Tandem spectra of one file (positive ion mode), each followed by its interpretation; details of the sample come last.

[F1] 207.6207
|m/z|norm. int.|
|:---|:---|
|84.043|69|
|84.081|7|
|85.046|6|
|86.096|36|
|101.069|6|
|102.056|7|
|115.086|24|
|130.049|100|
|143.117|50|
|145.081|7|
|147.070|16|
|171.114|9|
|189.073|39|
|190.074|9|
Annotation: No annotation. RT 61 s.

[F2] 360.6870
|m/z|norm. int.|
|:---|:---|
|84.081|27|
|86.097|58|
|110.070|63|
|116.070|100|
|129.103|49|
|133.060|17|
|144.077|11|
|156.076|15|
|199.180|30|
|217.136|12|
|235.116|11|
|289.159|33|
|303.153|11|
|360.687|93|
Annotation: Low-mass fragments fit 116.070 C5H10NO2+, 86.097 C5H12N+, 84.081 C5H10N+. Often a marker: 86.097 (leucine or isoleucine immonium), 84.081 (lysine or pipecolate immonium); isomers are possible. RT 62 s.

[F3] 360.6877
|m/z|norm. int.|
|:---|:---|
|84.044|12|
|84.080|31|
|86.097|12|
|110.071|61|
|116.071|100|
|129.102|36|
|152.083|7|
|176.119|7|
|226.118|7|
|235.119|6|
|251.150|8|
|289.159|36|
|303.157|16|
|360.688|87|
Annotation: Low-mass fragments fit 116.071 C5H10NO2+, 86.097 C5H12N+, 84.080 C5H10N+, 84.044 C4H6NO+. Often a marker: 84.080 (lysine or pipecolate immonium); isomers are possible. RT 70 s.

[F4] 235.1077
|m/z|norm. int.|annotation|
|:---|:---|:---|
|86.096|17||
|105.067|8|C3H9N2O2+|
|110.071|17||
|120.080|100|C8H10N+|
|121.083|9||
|144.057|6||
|144.080|18|C10H10N+ (loss of C2H5NO3)|
|156.080|6|C11H10N+ (loss of CH5NO3)|
|162.091|17|C10H12NO+ (loss of C2H3NO2)|
|190.121|12||
|207.113|48|C11H15N2O2+ (loss of CO)|
|208.113|6||
|217.097|6|C12H13N2O2+ (loss of H2O)|
|235.107|82|C12H15N2O3+ precursor|
Annotation: Likely CYCLO(-PHE-SER), O=C1NC(Cc2ccccc2)C(=O)NC1CO or a close isomer (C12H14N2O3, [M+H]+). Likely class: Carboxylic acids and derivatives. RT 64 s.
Candidates for C12H14N2O3 [M+H]+, with the chance of each: CYCLO(-PHE-SER), O=C1NC(Cc2ccccc2)C(=O)NC1CO 0.71; something else 0.29

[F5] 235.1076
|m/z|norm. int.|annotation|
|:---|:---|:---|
|86.097|6||
|91.055|5|C7H7+|
|120.080|100|C8H10N+|
|121.083|7||
|130.084|5||
|144.051|4||
|144.080|5|C10H10N+ (loss of C2H5NO3)|
|147.112|5||
|160.074|8|C10H10NO+ (loss of C2H5NO2)|
|162.092|7|C10H12NO+ (loss of C2H3NO2)|
|189.107|6||
|190.122|9||
|207.112|34|C11H15N2O2+ (loss of CO)|
|235.106|45|C12H15N2O3+ precursor|
Annotation: Likely CYCLO(-PHE-SER), O=C1NC(Cc2ccccc2)C(=O)NC1CO or a close isomer (C12H14N2O3, [M+H]+). Likely class: Carboxylic acids and derivatives. RT 63 s.
Candidates for C12H14N2O3 [M+H]+, with the chance of each: CYCLO(-PHE-SER), O=C1NC(Cc2ccccc2)C(=O)NC1CO 0.71; something else 0.29

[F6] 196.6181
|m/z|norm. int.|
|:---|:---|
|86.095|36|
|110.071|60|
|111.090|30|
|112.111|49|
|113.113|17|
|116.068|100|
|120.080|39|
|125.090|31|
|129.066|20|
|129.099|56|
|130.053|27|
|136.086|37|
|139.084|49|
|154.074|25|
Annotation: No confident match or formula. RT 64 s.

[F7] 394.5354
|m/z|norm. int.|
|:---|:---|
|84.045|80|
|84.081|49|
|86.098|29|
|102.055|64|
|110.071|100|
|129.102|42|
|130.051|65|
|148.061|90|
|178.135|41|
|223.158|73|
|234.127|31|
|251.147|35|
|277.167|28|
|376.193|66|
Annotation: Low-mass fragments fit 102.055 C4H8NO2+, 86.098 C5H12N+, 84.081 C5H10N+, 84.045 C4H6NO+. Often a marker: 86.098 (leucine or isoleucine immonium), 84.081 (lysine or pipecolate immonium), 84.045 (glutamate or glutamine fragment); isomers are possible. RT 58 s.

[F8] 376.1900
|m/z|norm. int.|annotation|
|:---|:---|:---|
|86.097|24|C5H12N+|
|116.071|26|C5H10NO2+|
|129.103|10|C6H13N2O+|
|136.077|37|C8H10NO+|
|157.099|6|C12H13+|
|171.114|11|C8H15N2O2+|
|205.120|9||
|233.130|100|C18H17+|
|234.134|11||
|261.125|47||
|262.134|8|C17H16N3+|
|270.181|8||
|279.137|22||
|376.190|13||
Annotation: Likely Pro-Tyr-Pro, O=C(NC(Cc1ccc(O)cc1)C(=O)N1CCCC1C(=O)O)C1CCCN1 or a close isomer (C19H25N3O5, [M+H]+). RT 59 s.
Candidates for C19H25N3O5 [M+H]+, with the chance of each: Pro-Tyr-Pro, O=C(NC(Cc1ccc(O)cc1)C(=O)N1CCCC1C(=O)O)C1CCCN1 0.71; something else 0.29

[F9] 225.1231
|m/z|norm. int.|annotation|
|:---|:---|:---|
|84.044|26|C4H6NO+|
|84.080|19|C5H10N+|
|86.096|63|C5H12N+|
|87.099|6||
|129.064|8||
|134.096|100|C9H12N+ (loss of C2H5NO3)|
|135.097|13||
|144.082|7|C10H10N+ (loss of CH7NO3)|
|152.108|8|C9H14NO+ (loss of C2H3NO2)|
|161.109|72||
|179.117|15|C10H15N2O+ (loss of CH2O2)|
|197.128|81|C10H17N2O2+ (loss of CO)|
|198.129|9||
|225.122|44|C11H17N2O3+ precursor|
Annotation: Ion C11H17N2O3+, likely [M+H]+ of C11H16N2O3; structure open. Likely class: Carboxylic acids and derivatives. RT 68 s.

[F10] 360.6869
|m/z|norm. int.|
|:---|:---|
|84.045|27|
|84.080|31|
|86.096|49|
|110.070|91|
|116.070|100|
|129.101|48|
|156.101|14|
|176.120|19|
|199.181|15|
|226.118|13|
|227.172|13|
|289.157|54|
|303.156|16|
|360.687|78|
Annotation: Low-mass fragments fit 116.070 C5H10NO2+, 86.096 C5H12N+, 84.080 C5H10N+, 84.045 C4H6NO+. Often a marker: 86.096 (leucine or isoleucine immonium), 84.080 (lysine or pipecolate immonium), 84.045 (glutamate or glutamine fragment); isomers are possible. RT 63 s.

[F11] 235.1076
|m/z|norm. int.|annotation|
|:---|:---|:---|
|86.095|9||
|91.054|6|C7H7+|
|110.070|8||
|113.034|6|C4H5N2O2+|
|114.043|8||
|120.080|100|C8H10N+|
|121.083|10||
|144.079|11|C10H10N+ (loss of C2H5NO3)|
|156.076|6||
|162.090|14|C10H12NO+ (loss of C2H3NO2)|
|189.102|9|C11H13N2O+ (loss of CH2O2)|
|207.113|63|C11H15N2O2+ (loss of CO)|
|208.115|4||
|235.108|73|C12H15N2O3+ precursor|
Annotation: Likely CYCLO(-PHE-SER), O=C1NC(Cc2ccccc2)C(=O)NC1CO or a close isomer (C12H14N2O3, [M+H]+). Likely class: Carboxylic acids and derivatives. RT 65 s.
Candidates for C12H14N2O3 [M+H]+, with the chance of each: CYCLO(-PHE-SER), O=C1NC(Cc2ccccc2)C(=O)NC1CO 0.72; something else 0.28

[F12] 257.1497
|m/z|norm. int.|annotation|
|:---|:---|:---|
|84.043|81|C4H6NO+|
|86.097|100|C5H12N+|
|100.075|26|C5H10NO+|
|110.071|77||
|110.097|23|C7H12N+|
|120.081|71|C8H10N+|
|130.051|57|C5H8NO3+|
|147.079|24|C10H11O+|
|166.060|39||
|223.155|33||
|229.154|96|C11H21N2O3+ (loss of CO)|
|239.140|24|C12H19N2O3+ (loss of H2O)|
|251.151|98||
|257.146|28|C12H21N2O4+ precursor|
Annotation: Ion C12H21N2O4+, likely [M+H]+ of C12H20N2O4; structure open. A better scan would help confirm this. RT 70 s.

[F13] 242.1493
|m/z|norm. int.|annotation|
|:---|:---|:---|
|84.043|34|C4H6NO+|
|84.078|7||
|86.096|54|C5H12N+|
|110.070|3||
|120.080|7|C8H10N+|
|121.061|3||
|129.066|20|C5H9N2O2+|
|147.075|12|C5H11N2O3+ (loss of C6H9N)|
|147.112|3||
|197.128|85|C10H17N2O2+ (loss of CH3NO)|
|198.133|8||
|225.122|100|C11H17N2O3+ (loss of NH3)|
|226.128|9||
|242.147|8|C11H20N3O3+ precursor|
Annotation: Tentatively CC(C)CC1NC(=O)C(CCC(N)=O)NC1=O or a related isomer (C11H19N3O3, [M+H]+). Likely class: Carboxylic acids and derivatives. RT 61 s.
Candidates for C11H19N3O3 [M+H]+, with the chance of each: CC(C)CC1NC(=O)C(CCC(N)=O)NC1=O 0.61; 3-(5-butan-2-yl-3,6-dioxopiperazin-2-yl)propanamide, CCC(C)C1NC(=O)C(CCC(N)=O)NC1=O (in silico) 0.03; something else 0.36

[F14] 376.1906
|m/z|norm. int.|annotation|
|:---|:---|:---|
|86.096|12|C5H12N+|
|116.071|22|C5H10NO2+|
|129.102|6|C6H13N2O+|
|136.076|19|C8H10NO+|
|157.097|4|C7H13N2O2+|
|171.116|6|C13H15+|
|205.121|5|C13H17O2+|
|233.131|100|C18H17+|
|234.135|11||
|261.126|61||
|262.130|11||
|270.185|3||
|279.137|23||
|376.189|13|C19H26N3O5+ precursor|
Annotation: Likely Pro-Tyr-Pro, O=C(NC(Cc1ccc(O)cc1)C(=O)N1CCCC1C(=O)O)C1CCCN1 or a close isomer (C19H25N3O5, [M+H]+). RT 58 s.
Candidates for C19H25N3O5 [M+H]+, with the chance of each: Pro-Tyr-Pro, O=C(NC(Cc1ccc(O)cc1)C(=O)N1CCCC1C(=O)O)C1CCCN1 0.73; something else 0.27

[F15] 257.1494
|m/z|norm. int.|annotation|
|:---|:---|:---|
|84.043|32|C4H6NO+|
|86.097|49|C5H12N+|
|100.076|46|C5H10NO+|
|110.070|50||
|110.097|38|C7H12N+|
|120.080|23|C8H10N+|
|130.050|36|C5H8NO3+|
|178.133|15||
|223.157|30||
|228.182|17||
|229.154|100|C11H21N2O3+ (loss of CO)|
|230.157|19||
|251.151|45||
|257.150|31|C12H21N2O4+ precursor|
Annotation: Ion C12H21N2O4+, likely [M+H]+ of C12H20N2O4; structure open. A better scan would help confirm this. RT 69 s.

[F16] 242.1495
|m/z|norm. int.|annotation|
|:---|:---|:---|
|84.044|45|C4H6NO+|
|86.096|52|C5H12N+|
|129.066|14|C5H9N2O2+|
|147.076|5|C5H11N2O3+ (loss of C6H9N)|
|197.128|93|C10H17N2O2+ (loss of CH3NO)|
|198.132|12||
|225.123|100|C11H17N2O3+ (loss of NH3)|
|226.126|15||
|242.150|4|C11H20N3O3+ precursor|
Annotation: Tentatively CC(C)CC1NC(=O)C(CCC(N)=O)NC1=O or a related isomer (C11H19N3O3, [M+H]+). Likely class: Carboxylic acids and derivatives. RT 63 s.
Candidates for C11H19N3O3 [M+H]+, with the chance of each: CC(C)CC1NC(=O)C(CCC(N)=O)NC1=O 0.62; 3-(5-butan-2-yl-3,6-dioxopiperazin-2-yl)propanamide, CCC(C)C1NC(=O)C(CCC(N)=O)NC1=O (in silico) 0.03; something else 0.35

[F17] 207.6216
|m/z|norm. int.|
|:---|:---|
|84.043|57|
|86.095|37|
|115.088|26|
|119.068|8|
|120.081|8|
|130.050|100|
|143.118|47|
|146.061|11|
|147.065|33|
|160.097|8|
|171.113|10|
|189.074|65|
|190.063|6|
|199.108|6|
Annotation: Not annotated. RT 59 s.

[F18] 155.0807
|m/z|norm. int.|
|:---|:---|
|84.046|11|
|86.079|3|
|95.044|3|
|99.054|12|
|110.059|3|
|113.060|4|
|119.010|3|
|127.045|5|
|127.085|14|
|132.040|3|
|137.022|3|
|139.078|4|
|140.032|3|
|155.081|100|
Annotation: Ion formula C7H11N2O2+; adduct and structure open. A better scan would help confirm this. RT 61 s.

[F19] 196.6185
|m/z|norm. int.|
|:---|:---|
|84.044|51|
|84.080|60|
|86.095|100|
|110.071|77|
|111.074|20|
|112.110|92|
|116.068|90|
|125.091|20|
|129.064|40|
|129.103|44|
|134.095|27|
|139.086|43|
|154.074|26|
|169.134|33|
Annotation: Not annotated. RT 67 s.

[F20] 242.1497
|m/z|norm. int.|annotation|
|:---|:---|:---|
|84.043|16|C4H6NO+|
|86.096|37|C5H12N+|
|129.065|8|C5H9N2O2+|
|197.128|77|C10H17N2O2+ (loss of CH3NO)|
|198.132|8||
|225.123|100|C11H17N2O3+ (loss of NH3)|
|226.126|10||
|242.148|5|C11H20N3O3+ precursor|
Annotation: Tentatively CC(C)CC1NC(=O)C(CCC(N)=O)NC1=O or a related isomer (C11H19N3O3, [M+H]+). Likely class: Carboxylic acids and derivatives. RT 67 s.
Candidates for C11H19N3O3 [M+H]+, with the chance of each: CC(C)CC1NC(=O)C(CCC(N)=O)NC1=O 0.63; 3-(5-butan-2-yl-3,6-dioxopiperazin-2-yl)propanamide, CCC(C)C1NC(=O)C(CCC(N)=O)NC1=O (in silico) 0.03; something else 0.34

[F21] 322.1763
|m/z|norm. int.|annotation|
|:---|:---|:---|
|120.080|100|C8H10N+|
|121.084|7||
|219.149|69|C13H19N2O+|
|220.152|8||
|223.108|68|C11H15N2O3+ (loss of C5H9NO)|
|224.111|6||
|247.144|21|C14H19N2O2+ (loss of C2H5NO2)|
Annotation: Likely Val-Phe-Gly, CC(C)C(N)C(=O)NC(Cc1ccccc1)C(=O)NCC(=O)O or a close isomer (C16H23N3O4, [M+H]+). Likely class: Polypeptides. RT 70 s.
Candidates for C16H23N3O4 [M+H]+, with the chance of each: Val-Phe-Gly, CC(C)C(N)C(=O)NC(Cc1ccccc1)C(=O)NCC(=O)O 0.79; something else 0.21

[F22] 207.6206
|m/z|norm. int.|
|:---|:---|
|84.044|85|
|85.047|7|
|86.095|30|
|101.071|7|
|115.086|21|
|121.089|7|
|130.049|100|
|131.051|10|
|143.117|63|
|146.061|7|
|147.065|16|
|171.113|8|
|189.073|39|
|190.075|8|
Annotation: Not annotated. RT 62 s.

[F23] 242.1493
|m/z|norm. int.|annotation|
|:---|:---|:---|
|84.044|32|C4H6NO+|
|84.080|3||
|86.096|49|C5H12N+|
|87.099|4||
|110.070|4||
|120.081|4|C8H10N+|
|129.065|11|C5H9N2O2+|
|147.075|12|C5H11N2O3+ (loss of C6H9N)|
|156.078|4||
|197.129|100|C10H17N2O2+ (loss of CH3NO)|
|198.130|4||
|225.122|83|C11H17N2O3+ (loss of NH3)|
|226.126|8||
|242.151|4|C11H20N3O3+ precursor|
Annotation: Tentatively CC(C)CC1NC(=O)C(CCC(N)=O)NC1=O or a related isomer (C11H19N3O3, [M+H]+). Likely class: Carboxylic acids and derivatives. RT 62 s.
Candidates for C11H19N3O3 [M+H]+, with the chance of each: CC(C)CC1NC(=O)C(CCC(N)=O)NC1=O 0.61; 3-(5-butan-2-yl-3,6-dioxopiperazin-2-yl)propanamide, CCC(C)C1NC(=O)C(CCC(N)=O)NC1=O (in silico) 0.03; something else 0.36

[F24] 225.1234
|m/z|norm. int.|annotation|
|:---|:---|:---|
|84.043|44|C4H6NO+|
|84.081|17|C5H10N+|
|86.096|78|C5H12N+|
|87.099|6||
|129.065|10|C5H9N2O2+ (loss of C6H8O)|
|134.096|78|C9H12N+ (loss of C2H5NO3)|
|135.098|7||
|141.068|8||
|144.081|56|C10H10N+ (loss of CH7NO3)|
|161.106|52|C10H13N2+ (loss of CH2O2 + H2O)|
|179.118|12|C10H15N2O+ (loss of CH2O2)|
|197.128|100|C10H17N2O2+ (loss of CO)|
|198.133|13||
|225.123|82|C11H17N2O3+ precursor|
Annotation: Ion C11H17N2O3+, likely [M+H]+ of C11H16N2O3; structure open. RT 67 s.
Candidates for C11H18N2O4 [M+H-H2O]+, with the chance of each: Pyroglutamylleucine, CC(C)CC(NC(=O)C1CCC(=O)N1)C(=O)O 0.17; CC(C)CC1NC(=O)C(CCC(=O)O)NC1=O 0.06; 3-(5-butan-2-yl-3,6-dioxopiperazin-2-yl)propanoic acid, CCC(C)C1NC(=O)C(CCC(=O)O)NC1=O 0.04; something else 0.73

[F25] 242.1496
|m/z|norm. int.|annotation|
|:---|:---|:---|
|84.044|19|C4H6NO+|
|86.096|40|C5H12N+|
|129.066|9|C5H9N2O2+|
|197.128|86|C10H17N2O2+ (loss of CH3NO)|
|198.131|10||
|225.123|100|C11H17N2O3+ (loss of NH3)|
|226.125|12||
|242.148|7|C11H20N3O3+ precursor|
Annotation: Tentatively CC(C)CC1NC(=O)C(CCC(N)=O)NC1=O or a related isomer (C11H19N3O3, [M+H]+). Likely class: Carboxylic acids and derivatives. RT 65 s.
Candidates for C11H19N3O3 [M+H]+, with the chance of each: CC(C)CC1NC(=O)C(CCC(N)=O)NC1=O 0.63; 3-(5-butan-2-yl-3,6-dioxopiperazin-2-yl)propanamide, CCC(C)C1NC(=O)C(CCC(N)=O)NC1=O (in silico) 0.03; something else 0.34

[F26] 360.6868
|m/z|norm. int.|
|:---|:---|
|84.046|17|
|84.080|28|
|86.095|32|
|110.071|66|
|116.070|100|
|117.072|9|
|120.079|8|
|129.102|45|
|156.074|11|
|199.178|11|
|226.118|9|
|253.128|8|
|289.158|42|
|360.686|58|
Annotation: Low-mass fragments fit 116.070 C5H10NO2+, 86.095 C5H12N+, 84.080 C5H10N+. Often a marker: 86.095 (leucine or isoleucine immonium), 84.080 (lysine or pipecolate immonium); isomers are possible. RT 63 s.

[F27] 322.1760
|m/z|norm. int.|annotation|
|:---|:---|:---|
|120.080|100|C8H10N+|
|121.083|8||
|219.149|75|C13H19N2O+|
|220.151|9||
|223.107|68|C11H15N2O3+ (loss of C5H9NO)|
|224.111|7||
|247.144|25|C14H19N2O2+ (loss of C2H5NO2)|
Annotation: Likely Val-Phe-Gly, CC(C)C(N)C(=O)NC(Cc1ccccc1)C(=O)NCC(=O)O or a close isomer (C16H23N3O4, [M+H]+). Likely class: Polypeptides. RT 68 s.
Candidates for C16H23N3O4 [M+H]+, with the chance of each: Val-Phe-Gly, CC(C)C(N)C(=O)NC(Cc1ccccc1)C(=O)NCC(=O)O 0.79; something else 0.21

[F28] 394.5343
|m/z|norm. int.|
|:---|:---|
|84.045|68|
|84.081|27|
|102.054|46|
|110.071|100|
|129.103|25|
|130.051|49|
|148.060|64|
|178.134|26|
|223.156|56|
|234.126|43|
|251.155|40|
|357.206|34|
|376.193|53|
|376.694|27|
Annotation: Low-mass fragments fit 102.054 C4H8NO2+, 84.081 C5H10N+, 84.045 C4H6NO+. Often a marker: 84.081 (lysine or pipecolate immonium), 84.045 (glutamate or glutamine fragment); isomers are possible. RT 59 s.

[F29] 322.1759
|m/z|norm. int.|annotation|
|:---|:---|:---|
|120.080|100|C8H10N+|
|121.084|7||
|219.149|56|C13H19N2O+|
|220.153|5||
|223.108|48|C11H15N2O3+ (loss of C5H9NO)|
|224.109|5||
|247.143|23|C14H19N2O2+ (loss of C2H5NO2)|
Annotation: Likely Val-Phe-Gly, CC(C)C(N)C(=O)NC(Cc1ccccc1)C(=O)NCC(=O)O or a close isomer (C16H23N3O4, [M+H]+). Likely class: Polypeptides. RT 68 s.
Candidates for C16H23N3O4 [M+H]+, with the chance of each: Val-Phe-Gly, CC(C)C(N)C(=O)NC(Cc1ccccc1)C(=O)NCC(=O)O 0.79; something else 0.21

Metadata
Species named by the depositors: Escherichia coli
Acquired on: maXis 4G
Preparation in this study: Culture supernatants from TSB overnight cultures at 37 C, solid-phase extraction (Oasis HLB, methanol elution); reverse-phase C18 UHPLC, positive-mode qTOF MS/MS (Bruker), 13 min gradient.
Material: culture supernatant
Medium: tryptic soy broth
Extract: solid-phase extraction, methanol eluate
Project: AMG Bloom Attack
MassIVE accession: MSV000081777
